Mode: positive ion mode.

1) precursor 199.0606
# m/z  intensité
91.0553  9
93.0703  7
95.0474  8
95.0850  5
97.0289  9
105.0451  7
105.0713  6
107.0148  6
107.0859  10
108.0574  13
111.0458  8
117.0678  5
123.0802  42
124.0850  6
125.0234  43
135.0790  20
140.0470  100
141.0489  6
[M+H]+ of C9H10O5; best candidate, uncertain: Syringic acid, COc1cc(C(=O)O)cc(OC)c1O. Elutes at 1.1 min.
Ranked candidates for C9H10O5 [M+H]+: Syringic acid, COc1cc(C(=O)O)cc(OC)c1O (0.58); 3-Hydroxy-4,5-dimethoxybenzoic acid, COc1cc(C(=O)O)cc(O)c1OC (0.18); 3-(4-methoxy-6-oxopyran-2-yl)propanoic acid, COc1cc(CCC(=O)O)oc(=O)c1 (0.03); something else (0.21)
Assigned peaks: 93.0703 C7H9+; 97.0289 C5H5O2+; 108.0574 C7H8O+•; 125.0234 C6H5O3+ (loss of C3H6O2); 140.0470 C7H8O3+•

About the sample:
Source given for the study: food metagenome
Instrument: maXis
Setting: food
Method: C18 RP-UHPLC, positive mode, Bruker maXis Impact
Material: rosemary
Extract: ethanol
Food type: Rosemary
Study: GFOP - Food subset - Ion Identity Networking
